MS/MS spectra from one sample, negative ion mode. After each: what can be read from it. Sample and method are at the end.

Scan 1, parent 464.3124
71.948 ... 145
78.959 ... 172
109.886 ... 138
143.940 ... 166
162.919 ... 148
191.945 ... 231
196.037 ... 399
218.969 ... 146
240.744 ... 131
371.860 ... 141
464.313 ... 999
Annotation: Ion formula C23H47NO6P-; adduct and structure open. This scan alone may not settle the call. The spectrum may be mixed. tR 3.1 min. CE 35.

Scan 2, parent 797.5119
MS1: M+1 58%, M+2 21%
87.090 ... 5
106.004 ... 7
107.961 ... 6
115.947 ... 6
126.837 ... 7
129.020 ... 8 <C5H5O4->
129.123 ... 7
149.096 ... 86 <C10H13O->
311.200 ... 149 <C21H27O2->
323.199 ... 45 <C22H27O2->
473.304 ... 164 <C32H41O3->
485.304 ... 60 <C33H41O3->
532.149 ... 10
575.501 ... 10
632.507 ... 11
647.409 ... 15 <C44H55O4->
797.511 ... 999 <precursor>
Annotation: Ion formula probably C54H69O5-. Likely class: Benzene and substituted derivatives. Estimated probability 0.86. tR 3.2 min. CE 35.

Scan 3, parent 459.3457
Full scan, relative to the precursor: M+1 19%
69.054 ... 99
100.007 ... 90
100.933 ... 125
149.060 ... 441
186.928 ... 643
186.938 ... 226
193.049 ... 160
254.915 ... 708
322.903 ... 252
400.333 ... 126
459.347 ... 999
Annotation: Ion formula C29H47O4-; adduct and structure open. Much of the strong signal is not assigned to this ion. tR 3.2 min. CE 35.

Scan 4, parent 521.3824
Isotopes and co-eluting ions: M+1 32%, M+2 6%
106.042 ... 38
112.985 ... 155
118.107 ... 22
147.111 ... 22
163.112 ... 690 <C11H15O->
180.972 ... 28
234.000 ... 22
245.856 ... 23
248.899 ... 68
248.959 ... 65
267.268 ... 72 <C18H35O->
267.315 ... 23
316.886 ... 46
316.946 ... 31
366.449 ... 21
384.873 ... 25
460.297 ... 59
475.320 ... 43
477.393 ... 999 <C30H53O4- (loss of CO2)>
521.381 ... 35 <precursor>
Annotation: Ion formula probably C31H53O6-. Estimated probability 0.67. tR 3.3 min. CE 35.

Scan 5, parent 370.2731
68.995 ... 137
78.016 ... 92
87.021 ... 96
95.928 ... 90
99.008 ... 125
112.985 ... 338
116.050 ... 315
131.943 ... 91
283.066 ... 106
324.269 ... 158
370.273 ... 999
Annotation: Ion formula probably C24H36NO2-. This scan alone may not settle the call. The spectrum may be mixed. tR 3.2 min. CE 35.

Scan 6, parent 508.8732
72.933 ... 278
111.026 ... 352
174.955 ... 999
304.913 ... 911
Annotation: Likely inorganic or metal-containing ion. Estimated probability 0.65. The spectrum may be mixed. tR 3.3 min. CE 35.

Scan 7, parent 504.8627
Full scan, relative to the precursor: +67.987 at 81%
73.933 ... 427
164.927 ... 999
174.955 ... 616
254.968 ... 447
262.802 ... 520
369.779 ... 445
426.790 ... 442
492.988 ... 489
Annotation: Likely inorganic or metal-containing ion. Estimated probability 0.65. tR 3.3 min. CE 35.

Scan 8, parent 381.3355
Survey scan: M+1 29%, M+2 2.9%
140.942 ... 22
176.900 ... 36
335.330 ... 325 <C23H43O- (loss of CH2O2)>
381.335 ... 999 <precursor>
Annotation: Ion formula probably C24H45O3-. Estimated probability 0.89. tR 3.2 min. CE 35.

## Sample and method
Organism: Homo sapiens
Instrument: Obitrap ID-X Tribrid
Study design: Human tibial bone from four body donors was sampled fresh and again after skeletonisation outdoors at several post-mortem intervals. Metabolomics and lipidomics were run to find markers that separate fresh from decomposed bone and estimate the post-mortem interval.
Sample: time: 790 days post-mortem; material: tibial bone; method: HILIC, negative ESI, metabolomics; decomposition stage: Skeletonised; clinical group: deceased body donor
Dataset: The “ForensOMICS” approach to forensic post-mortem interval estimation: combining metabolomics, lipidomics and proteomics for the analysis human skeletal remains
